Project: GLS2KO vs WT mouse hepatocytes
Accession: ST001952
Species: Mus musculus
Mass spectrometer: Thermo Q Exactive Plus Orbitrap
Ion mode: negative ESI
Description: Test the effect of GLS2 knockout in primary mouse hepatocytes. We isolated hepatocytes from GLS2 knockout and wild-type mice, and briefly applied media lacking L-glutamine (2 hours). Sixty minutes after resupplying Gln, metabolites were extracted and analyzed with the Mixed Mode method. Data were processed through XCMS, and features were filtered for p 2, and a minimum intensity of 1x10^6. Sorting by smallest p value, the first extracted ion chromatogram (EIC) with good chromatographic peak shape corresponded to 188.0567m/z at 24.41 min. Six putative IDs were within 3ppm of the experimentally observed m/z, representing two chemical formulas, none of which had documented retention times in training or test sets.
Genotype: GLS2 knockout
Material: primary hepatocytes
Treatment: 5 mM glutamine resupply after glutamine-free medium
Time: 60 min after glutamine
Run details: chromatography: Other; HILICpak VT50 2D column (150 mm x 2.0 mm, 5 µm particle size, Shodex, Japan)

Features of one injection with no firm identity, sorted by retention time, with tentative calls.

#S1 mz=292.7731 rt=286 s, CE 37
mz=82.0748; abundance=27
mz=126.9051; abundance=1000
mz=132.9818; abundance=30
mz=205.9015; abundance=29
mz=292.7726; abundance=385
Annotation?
Reads as inorganic or metal-containing ion.

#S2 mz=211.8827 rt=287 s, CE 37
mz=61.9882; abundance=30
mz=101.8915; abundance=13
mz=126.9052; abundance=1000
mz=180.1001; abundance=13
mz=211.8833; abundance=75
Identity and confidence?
Reads as inorganic or metal-containing ion.

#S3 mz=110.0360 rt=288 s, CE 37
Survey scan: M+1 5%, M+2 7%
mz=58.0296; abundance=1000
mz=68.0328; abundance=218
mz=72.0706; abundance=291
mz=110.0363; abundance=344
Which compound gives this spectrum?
Ion formula probably C4H4N3O-.

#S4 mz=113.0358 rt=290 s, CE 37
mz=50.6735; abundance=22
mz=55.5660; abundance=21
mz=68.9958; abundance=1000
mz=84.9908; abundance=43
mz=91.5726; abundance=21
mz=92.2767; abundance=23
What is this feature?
Likely formula C4H6N2O2 ([M-H]-, ion C4H5N2O2-). Some main peaks are unassigned, so the spectrum may be mixed. The spectrum may be mixed.

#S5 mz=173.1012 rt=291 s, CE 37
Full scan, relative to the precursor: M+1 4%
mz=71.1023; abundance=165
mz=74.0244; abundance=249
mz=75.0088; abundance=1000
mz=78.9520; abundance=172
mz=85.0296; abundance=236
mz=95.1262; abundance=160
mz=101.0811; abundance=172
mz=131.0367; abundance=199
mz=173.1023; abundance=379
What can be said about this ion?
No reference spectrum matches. No formula scored well.

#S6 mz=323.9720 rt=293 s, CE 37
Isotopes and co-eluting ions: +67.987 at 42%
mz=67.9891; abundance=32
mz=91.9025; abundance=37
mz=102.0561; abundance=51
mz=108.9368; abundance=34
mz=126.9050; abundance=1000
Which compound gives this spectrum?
Reads as inorganic or metal-containing ion.

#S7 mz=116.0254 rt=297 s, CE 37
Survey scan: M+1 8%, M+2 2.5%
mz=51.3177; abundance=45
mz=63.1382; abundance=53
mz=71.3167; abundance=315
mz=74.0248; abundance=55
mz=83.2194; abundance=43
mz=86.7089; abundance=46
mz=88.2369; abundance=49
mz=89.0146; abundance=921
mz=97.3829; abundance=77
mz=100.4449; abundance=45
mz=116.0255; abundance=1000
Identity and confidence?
Likely formula C6H3N3 ([M-H]-, ion C6H2N3-).
Ranked candidates for C6H3N3 [M-H]-: prop-1-ene-1,1,3-tricarbonitrile, N#CCC=C(C#N)C#N 10%; 1H-pyrrole-3,4-dicarbonitrile, N#Cc1c[nH]cc1C#N 4%; 1H-pyrrole-2,3-dicarbonitrile, N#Cc1cc[nH]c1C#N 3%; none of these 83%

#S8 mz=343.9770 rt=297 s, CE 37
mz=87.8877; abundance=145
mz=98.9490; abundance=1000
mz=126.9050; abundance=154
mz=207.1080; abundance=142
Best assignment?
Reads as inorganic or metal-containing ion.

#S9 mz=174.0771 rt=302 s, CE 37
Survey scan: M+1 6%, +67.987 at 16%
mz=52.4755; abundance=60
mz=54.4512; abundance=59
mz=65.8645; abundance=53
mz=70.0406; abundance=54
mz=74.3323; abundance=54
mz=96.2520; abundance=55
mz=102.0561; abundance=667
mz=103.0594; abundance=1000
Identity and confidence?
Likely formula C7H13NO4 ([M-H]-, ion C7H12NO4-). Some main peaks are unassigned, so the spectrum may be mixed.

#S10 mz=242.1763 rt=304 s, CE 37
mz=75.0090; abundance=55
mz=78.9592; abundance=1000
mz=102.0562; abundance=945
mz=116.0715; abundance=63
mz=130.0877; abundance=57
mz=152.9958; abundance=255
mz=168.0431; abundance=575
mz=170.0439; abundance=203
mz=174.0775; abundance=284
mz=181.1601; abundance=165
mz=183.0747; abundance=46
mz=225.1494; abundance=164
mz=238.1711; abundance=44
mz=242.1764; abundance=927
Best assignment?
Likely formula C13H25NO3 ([M-H]-, ion C13H24NO3-). The spectrum may be mixed.

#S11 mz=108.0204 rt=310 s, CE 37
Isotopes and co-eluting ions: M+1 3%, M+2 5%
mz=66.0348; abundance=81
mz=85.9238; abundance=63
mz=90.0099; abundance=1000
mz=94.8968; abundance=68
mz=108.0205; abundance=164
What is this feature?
Likely formula C4H3N3O ([M-H]-, ion C4H2N3O-).
Fragment ions: 108.0205: C4H2N3O- precursor; 90.0099: C4N3-

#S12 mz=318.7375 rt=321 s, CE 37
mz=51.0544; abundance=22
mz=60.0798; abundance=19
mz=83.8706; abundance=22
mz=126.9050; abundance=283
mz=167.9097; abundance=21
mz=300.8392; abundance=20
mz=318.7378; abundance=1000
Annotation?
Reads as inorganic or metal-containing ion.

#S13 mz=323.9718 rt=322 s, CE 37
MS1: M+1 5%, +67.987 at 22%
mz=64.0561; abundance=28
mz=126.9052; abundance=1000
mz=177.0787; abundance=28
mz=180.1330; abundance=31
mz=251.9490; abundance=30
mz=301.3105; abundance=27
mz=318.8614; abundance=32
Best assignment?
Reads as inorganic or metal-containing ion.

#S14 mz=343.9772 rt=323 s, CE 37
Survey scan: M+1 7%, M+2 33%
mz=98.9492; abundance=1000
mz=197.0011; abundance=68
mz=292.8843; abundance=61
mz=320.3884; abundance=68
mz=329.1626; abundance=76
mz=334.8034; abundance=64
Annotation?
Reads as inorganic or metal-containing ion.

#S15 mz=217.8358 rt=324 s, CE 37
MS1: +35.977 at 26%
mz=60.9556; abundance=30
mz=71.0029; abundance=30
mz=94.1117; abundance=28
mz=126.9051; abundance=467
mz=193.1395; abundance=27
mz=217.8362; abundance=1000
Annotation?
Reads as inorganic or metal-containing ion.

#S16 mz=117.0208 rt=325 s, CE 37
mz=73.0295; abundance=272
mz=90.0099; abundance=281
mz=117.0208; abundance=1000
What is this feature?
Ion formula probably C5HN4-. The spectrum may be mixed.
Fragment ions: 117.0208: C5HN4- precursor; 90.0099: C4N3-

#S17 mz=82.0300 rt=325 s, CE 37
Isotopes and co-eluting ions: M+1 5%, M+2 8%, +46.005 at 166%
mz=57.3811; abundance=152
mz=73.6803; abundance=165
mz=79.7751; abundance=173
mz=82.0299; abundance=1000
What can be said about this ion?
The ion is C4H4NO-. May be an in-source fragment.

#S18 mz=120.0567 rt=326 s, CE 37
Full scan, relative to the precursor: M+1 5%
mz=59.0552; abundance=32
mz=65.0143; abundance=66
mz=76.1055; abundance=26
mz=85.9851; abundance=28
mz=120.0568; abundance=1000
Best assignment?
Likely formula C6H7N3 ([M-H]-, ion C6H6N3-).

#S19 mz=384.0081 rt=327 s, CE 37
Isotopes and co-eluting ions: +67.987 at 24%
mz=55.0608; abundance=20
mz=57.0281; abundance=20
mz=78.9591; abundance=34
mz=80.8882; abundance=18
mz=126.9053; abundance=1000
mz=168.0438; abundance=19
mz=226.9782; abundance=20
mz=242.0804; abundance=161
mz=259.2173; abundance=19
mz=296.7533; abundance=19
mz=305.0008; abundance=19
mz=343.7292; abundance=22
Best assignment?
Reads as inorganic or metal-containing ion.

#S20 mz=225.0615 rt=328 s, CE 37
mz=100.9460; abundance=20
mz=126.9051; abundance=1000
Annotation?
Ion formula probably C7H13O8-. Some main peaks are unassigned, so the spectrum may be mixed. The spectrum may be mixed.

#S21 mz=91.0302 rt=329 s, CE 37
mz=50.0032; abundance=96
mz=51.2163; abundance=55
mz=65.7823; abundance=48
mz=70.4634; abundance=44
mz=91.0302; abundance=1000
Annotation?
The ion is C5H3N2-. Another ion of the same compound would help confirm this. The spectrum may be mixed.

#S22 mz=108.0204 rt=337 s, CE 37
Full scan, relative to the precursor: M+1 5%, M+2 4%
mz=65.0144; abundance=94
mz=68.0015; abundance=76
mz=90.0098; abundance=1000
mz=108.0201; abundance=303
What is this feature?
Likely formula C4H3N3O ([M-H]-, ion C4H2N3O-).
Fragment ions: 108.0201: C4H2N3O- precursor; 90.0098: C4N3-; 65.0144: C3HN2-

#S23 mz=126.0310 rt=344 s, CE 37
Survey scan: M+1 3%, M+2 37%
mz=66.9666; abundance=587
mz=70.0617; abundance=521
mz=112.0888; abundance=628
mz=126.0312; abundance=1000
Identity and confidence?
Ion formula probably C4H4N3O2-. Some main peaks are unassigned, so the spectrum may be mixed.

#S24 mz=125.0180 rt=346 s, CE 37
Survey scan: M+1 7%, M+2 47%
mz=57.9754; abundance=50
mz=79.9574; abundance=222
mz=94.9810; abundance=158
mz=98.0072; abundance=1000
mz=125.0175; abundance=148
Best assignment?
Ion formula probably C5H5N2S-.
Fragment ions: 125.0175: C5H5N2S- precursor; 98.0072: C4H4NS-; 57.9754: CNS-

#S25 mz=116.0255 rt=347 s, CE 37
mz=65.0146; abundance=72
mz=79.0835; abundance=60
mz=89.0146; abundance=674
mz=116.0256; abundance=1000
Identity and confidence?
Likely formula C6H3N3 ([M-H]-, ion C6H2N3-). The spectrum may be mixed.
